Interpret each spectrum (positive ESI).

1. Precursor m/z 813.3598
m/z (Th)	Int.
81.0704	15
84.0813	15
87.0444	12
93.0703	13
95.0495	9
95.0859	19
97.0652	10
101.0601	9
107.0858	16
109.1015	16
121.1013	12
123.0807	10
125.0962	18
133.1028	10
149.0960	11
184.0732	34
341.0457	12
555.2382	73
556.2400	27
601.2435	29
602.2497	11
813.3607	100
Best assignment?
Fragments with one fitting formula: 109.1015 C8H13+, 107.0858 C8H11+, 101.0601 C5H9O2+, 97.0652 C6H9O+, 95.0859 C7H11+, 95.0495 C6H7O+, 93.0703 C7H9+, 87.0444 C4H7O2+, 84.0813 C5H10N+, 81.0704 C6H9+. Possible markers: 84.0813 (lysine or pipecolate immonium). It comes off at 5.7 min.

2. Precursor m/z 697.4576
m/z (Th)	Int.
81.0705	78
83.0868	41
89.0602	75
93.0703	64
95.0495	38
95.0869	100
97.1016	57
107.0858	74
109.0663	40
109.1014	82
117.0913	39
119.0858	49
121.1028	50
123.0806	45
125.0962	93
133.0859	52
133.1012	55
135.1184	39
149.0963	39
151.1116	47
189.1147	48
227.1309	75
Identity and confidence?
Fragments with one fitting formula: 151.1116 C10H15O+, 119.0858 C9H11+, 117.0913 C6H13O2+, 109.1014 C8H13+, 107.0858 C8H11+, 97.1016 C7H13+, 95.0495 C6H7O+, 93.0703 C7H9+, 89.0602 C4H9O2+, 81.0705 C6H9+. Possible markers: 89.0602 (polyethylene glycol unit). It comes off at 5.6 min.

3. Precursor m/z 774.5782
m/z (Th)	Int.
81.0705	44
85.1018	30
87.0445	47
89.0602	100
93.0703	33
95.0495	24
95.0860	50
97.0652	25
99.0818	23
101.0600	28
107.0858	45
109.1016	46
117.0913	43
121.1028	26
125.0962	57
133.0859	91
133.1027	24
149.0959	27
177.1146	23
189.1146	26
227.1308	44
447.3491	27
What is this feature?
Fragments with one fitting formula: 117.0913 C6H13O2+, 109.1016 C8H13+, 107.0858 C8H11+, 101.0600 C5H9O2+, 97.0652 C6H9O+, 95.0860 C7H11+, 95.0495 C6H7O+, 93.0703 C7H9+, 89.0602 C4H9O2+, 87.0445 C4H7O2+, 85.1018 C6H13+, 81.0705 C6H9+. Possible markers: 89.0602 (polyethylene glycol unit). It comes off at 5.6 min.

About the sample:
Source given for the study: drinking fountain
Acquired on: Q Exactive
Preparation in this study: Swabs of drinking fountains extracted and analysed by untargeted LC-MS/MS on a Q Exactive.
Setting: public drinking fountain
Material: drinking fountain swab
Project: Wide MS Course Human Habitat Group 5
Tags: Metabolomics, Meta-metabolimcs
Accession: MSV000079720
